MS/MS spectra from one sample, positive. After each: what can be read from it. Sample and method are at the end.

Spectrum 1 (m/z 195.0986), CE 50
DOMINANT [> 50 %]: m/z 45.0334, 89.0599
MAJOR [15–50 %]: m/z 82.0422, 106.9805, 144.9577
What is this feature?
Small ions: 89.0599 C4H9O2+, 45.0334 C2H5O+. Commonly read as 89.0599 (polyethylene glycol unit), though other structures fit. The spectrum may be mixed. It comes off at 2.6 min.

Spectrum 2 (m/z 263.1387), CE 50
DOMINANT [> 50 %]: m/z 60.0809 [C3H10N+], 130.0651 [C9H8N+], 132.0448 [C8H6NO+], 158.0598 [C10H8NO+]
MAJOR [15–50 %]: m/z 60.9879, 114.8456, 263.1393 [precursor]
Which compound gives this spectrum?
Composition C14H19N2O3+; not identified further. This scan alone may not settle the call. (p = 0.98). It comes off at 2.6 min.
Structure candidates for C14H18N2O3 [M]+, most likely first: C[N+](C)(C)C(Cc1c[nH]c2ccc(O)cc12)C(=O)[O-], p=0.30 | other, p=0.70

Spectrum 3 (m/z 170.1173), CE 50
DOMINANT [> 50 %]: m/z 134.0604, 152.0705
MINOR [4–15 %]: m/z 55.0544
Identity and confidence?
Tentative composition C9H16NO2+. This scan alone may not settle the call. Some main peaks are unassigned, so the spectrum may be mixed. The spectrum may be mixed. It comes off at 2.7 min.

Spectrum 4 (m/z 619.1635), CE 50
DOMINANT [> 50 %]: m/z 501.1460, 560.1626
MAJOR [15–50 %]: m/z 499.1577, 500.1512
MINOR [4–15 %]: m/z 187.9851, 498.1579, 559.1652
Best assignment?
Ranked ion formulas (unconfirmed): C23H32N4O14P+ (100% of fragment height). The spectrum may be mixed. It comes off at 2.7 min.

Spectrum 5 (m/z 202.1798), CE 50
DOMINANT [> 50 %]: m/z 102.0911 [C5H12NO+], 202.1800 [precursor]
MAJOR [15–50 %]: m/z 62.0601 [C2H8NO+]
MINOR [4–15 %]: m/z 100.9578
Best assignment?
Ion C11H24NO2+, likely [M+H]+ of C11H23NO2; structure open. (p = 0.72). It comes off at 2.7 min.
Structure candidates for C11H23NO2 [M+H]+, most likely first: 4-Hydroxy-1-(2-hydroxyethyl)-2,2,6,6-tetramethylpiperidine, CC1(C)CC(O)CC(C)(C)N1CCO, p=0.42 | other, p=0.58

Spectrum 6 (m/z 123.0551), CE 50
DOMINANT [> 50 %]: m/z 123.0552 [precursor]
MAJOR [15–50 %]: m/z 80.0492 [C5H6N+ loss of HNCO]
MINOR [4–15 %]: m/z 76.0942, 96.0446 [C5H6NO+ loss of HCN]
Which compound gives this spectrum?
Tentatively Nicotinamide, NC(=O)c1cccnc1 (C6H6N2O, [M+H]+). (p = 0.51). It comes off at 2.6 min.
Structure candidates for C6H6N2O [M+H]+, most likely first: Nicotinamide, NC(=O)c1cccnc1, p=0.51 | Isonicotinamide, NC(=O)c1ccncc1, p=0.18 | other, p=0.31

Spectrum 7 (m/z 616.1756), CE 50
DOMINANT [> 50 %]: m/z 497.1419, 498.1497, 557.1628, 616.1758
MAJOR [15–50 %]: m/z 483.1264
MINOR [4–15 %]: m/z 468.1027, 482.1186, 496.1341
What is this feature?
Ranked ion formulas (unconfirmed): C28H30N3O13+ (98% of fragment height). It comes off at 2.6 min.

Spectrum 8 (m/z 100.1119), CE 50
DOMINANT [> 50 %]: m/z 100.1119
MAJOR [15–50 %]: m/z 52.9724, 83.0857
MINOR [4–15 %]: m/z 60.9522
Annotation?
Composition C6H14N+; not identified further. It comes off at 2.7 min.

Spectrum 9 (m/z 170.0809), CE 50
DOMINANT [> 50 %]: m/z 134.0598 [C8H8NO+ loss of 2 H2O], 152.0708 [C8H10NO2+ loss of H2O]
MAJOR [15–50 %]: m/z 170.0808 [precursor]
MINOR [4–15 %]: m/z 55.0541 [C4H7+], 118.0445
Identity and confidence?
Ion C8H12NO3+, likely [M+H]+ of C8H11NO3; structure open. (p = 0.89). It comes off at 2.6 min.
Structure candidates for C8H11NO3 [M+H]+, most likely first: pyridoxine, Cc1ncc(CO)c(CO)c1O, p=0.49 | 2,5-bis(hydroxymethyl)-4-methylpyridin-3-ol, Cc1c(CO)cnc(CO)c1O, p=0.05 | other, p=0.46

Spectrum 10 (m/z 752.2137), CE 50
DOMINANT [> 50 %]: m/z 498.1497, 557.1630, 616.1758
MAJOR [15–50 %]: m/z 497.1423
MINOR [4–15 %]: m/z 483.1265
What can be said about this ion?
Ranked ion formulas (unconfirmed): C32H38N3O18+ (100% of fragment height). Top candidate: [M+H]+ of C32H37N3O18. If C32H38N3O18+: fragments: 616.1758 C28H30N3O13+, 498.1497 C24H24N3O9+. It comes off at 2.7 min.

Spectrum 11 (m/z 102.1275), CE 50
DOMINANT [> 50 %]: m/z 102.1277 [precursor]
MAJOR [15–50 %]: m/z 46.0653 [C2H8N+ loss of C4H8], 74.0965 [C4H12N+ loss of C2H4], 76.0309
MINOR [4–15 %]: m/z 58.0649 [C3H8N+ loss of C3H8], 95.9741
What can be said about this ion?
Ion C6H16N+, likely [M+H]+ of C6H15N; structure open. Likely class: Organonitrogen compounds. (p = 0.83). It comes off at 2.6 min.
Structure candidates for C6H15N [M+H]+, most likely first: Triethylamine, CCN(CC)CC, p=0.38 | hexylamine, CCCCCCN, p=0.22 | methanidyl(pentan-2-yl)azanium, [CH2-][NH2+]C(C)CCC, p=0.08 | other, p=0.32

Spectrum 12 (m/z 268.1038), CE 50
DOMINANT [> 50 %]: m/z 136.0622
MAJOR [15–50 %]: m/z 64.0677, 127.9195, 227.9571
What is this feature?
Composition C10H14N5O4+; not identified further. This scan alone may not settle the call. Some main peaks are unassigned, so the spectrum may be mixed. It comes off at 2.6 min.

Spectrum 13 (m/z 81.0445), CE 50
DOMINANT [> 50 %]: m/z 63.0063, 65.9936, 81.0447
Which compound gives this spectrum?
Composition C4H5N2+; not identified further. This scan alone may not settle the call. The spectrum may be mixed. It comes off at 2.6 min.

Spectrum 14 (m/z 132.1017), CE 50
DOMINANT [> 50 %]: m/z 86.0963 [C5H12N+ loss of CH2O2]
MAJOR [15–50 %]: m/z 44.0495 [C2H6N+ loss of C4H8O2]
MINOR [4–15 %]: m/z 69.0700 [C5H9+ loss of CH5NO2], 100.0842
Best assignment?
[M+H]+ of C6H13NO2; probably Leucine, CC(C)CC(N)C(=O)O or a near isomer. Likely class: Carboxylic acids and derivatives. (p = 0.82). It comes off at 2.6 min.
Structure candidates for C6H13NO2 [M+H]+, most likely first: Leucine, CC(C)CC(N)C(=O)O, p=0.82 | other, p=0.18

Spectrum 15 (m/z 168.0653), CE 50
DOMINANT [> 50 %]: m/z 150.0545 [C8H8NO2+ loss of H2O]
MAJOR [15–50 %]: m/z 168.0659 [precursor]
MINOR [4–15 %]: m/z 94.0646 [C6H8N+ loss of C2H2O3], 135.0362, 156.1620
Which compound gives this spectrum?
Ion C8H10NO3+, likely [M+H]+ of C8H9NO3; structure open. (p = 0.87). It comes off at 2.6 min.
Structure candidates for C8H9NO3 [M+H]+, most likely first: 2-Amino-3-methoxybenzoic acid, COc1cccc(C(=O)O)c1N, p=0.34 | other, p=0.66

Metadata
Organism or sample type: Plasmodium falciparum in human red blood cells
Mass spectrometer: Thermo Orbitrap Exploris 240
Time: 8 h
Health: infected
Material: red blood cells
Dose: 41 µM
Strain: PfD7-GFP
Sample: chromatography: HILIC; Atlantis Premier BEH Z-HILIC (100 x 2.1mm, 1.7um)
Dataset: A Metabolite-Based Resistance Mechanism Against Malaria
